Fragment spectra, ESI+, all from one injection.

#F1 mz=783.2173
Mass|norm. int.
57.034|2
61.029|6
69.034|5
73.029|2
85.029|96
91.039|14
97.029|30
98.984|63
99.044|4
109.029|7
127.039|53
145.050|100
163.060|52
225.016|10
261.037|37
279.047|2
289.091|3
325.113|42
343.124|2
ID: Not annotated. Elutes at 43 s.

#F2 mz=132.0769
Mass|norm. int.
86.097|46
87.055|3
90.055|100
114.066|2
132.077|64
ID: Likely Creatine, CN(CC(=O)O)C(=N)N (C4H9N3O2, [M+H]+). Elutes at 39 s.
Peaks:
  132.077 precursor
  90.055 C3H8NO2+ loss of CH2N2
Ranked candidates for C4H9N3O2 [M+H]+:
  Creatine, CN(CC(=O)O)C(=N)N, p=0.88
  something else, p=0.12

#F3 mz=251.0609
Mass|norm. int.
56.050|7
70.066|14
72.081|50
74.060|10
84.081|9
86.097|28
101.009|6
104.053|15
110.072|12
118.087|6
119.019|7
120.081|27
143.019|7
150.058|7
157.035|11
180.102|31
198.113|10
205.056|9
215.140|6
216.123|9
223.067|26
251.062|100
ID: Precursor loses CO to 223.067, CH2O2 to 205.056, C5H8O4 to 119.019. Elutes at 38 s.

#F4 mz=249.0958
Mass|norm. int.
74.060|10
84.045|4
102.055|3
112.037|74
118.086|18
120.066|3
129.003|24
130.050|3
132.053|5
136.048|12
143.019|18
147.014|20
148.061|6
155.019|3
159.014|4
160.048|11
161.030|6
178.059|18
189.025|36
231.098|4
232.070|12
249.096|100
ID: Tentatively Carnosine, NCCC(=O)NC(Cc1cnc[nH]1)C(=O)O (C9H14N4O3, [M+Na]+). This scan alone may not settle the call. Elutes at 37 s.
Peaks:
  249.096 precursor
  232.070 C9H11N3NaO3+ loss of NH3
  178.059 C6H9N3NaO2+ loss of C3H5NO
  160.048 C6H7N3NaO+ loss of C3H7NO2
  136.048 C4H7N3NaO+
  132.053 C5H7N3Na+
  120.066 C4H10NO3+
  118.086 C5H12NO2+
  112.037 C3H7NNaO2+
  84.045 C4H6NO+
  74.060 C3H8NO+
Ranked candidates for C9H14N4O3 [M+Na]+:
  Carnosine, NCCC(=O)NC(Cc1cnc[nH]1)C(=O)O, p=0.67
  something else, p=0.33

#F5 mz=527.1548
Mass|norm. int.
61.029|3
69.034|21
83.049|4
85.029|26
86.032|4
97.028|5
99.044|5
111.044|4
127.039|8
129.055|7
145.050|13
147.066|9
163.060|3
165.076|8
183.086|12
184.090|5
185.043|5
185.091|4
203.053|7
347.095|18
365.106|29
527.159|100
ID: No confident match or formula. Elutes at 41 s.

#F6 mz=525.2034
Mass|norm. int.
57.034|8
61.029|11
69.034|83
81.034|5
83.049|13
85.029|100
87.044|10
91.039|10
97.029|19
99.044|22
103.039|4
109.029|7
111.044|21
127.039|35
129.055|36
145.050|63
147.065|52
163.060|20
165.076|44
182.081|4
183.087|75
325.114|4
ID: C18H37O17+; most likely C18H36O17 as [M+H]+. No structure assigned. Elutes at 40 s.
Peaks:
  183.087 C6H15O6+
  165.076 C6H13O5+
  163.060 C6H11O5+
  147.065 C6H11O4+
  145.050 C6H9O4+
  129.055 C6H9O3+
  127.039 C6H7O3+
  111.044 C6H7O2+
  109.029 C6H5O2+
  99.044 C5H7O2+
  97.029 C5H5O2+
  91.039 C3H7O3+
  87.044 C4H7O2+
  85.029 C4H5O2+
  83.049 C5H7O+
  81.034 C5H5O+
  69.034 C4H5O+
  61.029 C2H5O2+
  57.034 C3H5O+

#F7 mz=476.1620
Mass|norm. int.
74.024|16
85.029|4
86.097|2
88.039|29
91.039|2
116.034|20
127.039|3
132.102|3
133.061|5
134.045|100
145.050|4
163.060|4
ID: No annotation. Elutes at 41 s.

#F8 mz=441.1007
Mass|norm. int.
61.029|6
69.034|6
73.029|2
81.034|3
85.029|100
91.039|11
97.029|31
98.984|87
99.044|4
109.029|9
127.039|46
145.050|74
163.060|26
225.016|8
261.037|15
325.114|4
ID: C12H26O15P+; most likely C12H25O15P as [M+H]+. No structure assigned. Elutes at 43 s.
Peaks:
  261.037 C6H14O9P+
  225.016 C6H10O7P+
  163.060 C6H11O5+
  145.050 C6H9O4+
  127.039 C6H7O3+
  109.029 C6H5O2+
  98.984 H4O4P+
  97.029 C5H5O2+
  91.039 C3H7O3+
  85.029 C4H5O2+
  69.034 C4H5O+
  61.029 C2H5O2+

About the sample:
MS platform: Q Exactive
Study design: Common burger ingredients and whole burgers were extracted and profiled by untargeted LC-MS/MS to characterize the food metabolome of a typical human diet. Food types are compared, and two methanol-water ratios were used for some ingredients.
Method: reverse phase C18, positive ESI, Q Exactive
Extract: methanol-water 1:1
Material: Burger
Title: Burger ingredients common human diet
MassIVE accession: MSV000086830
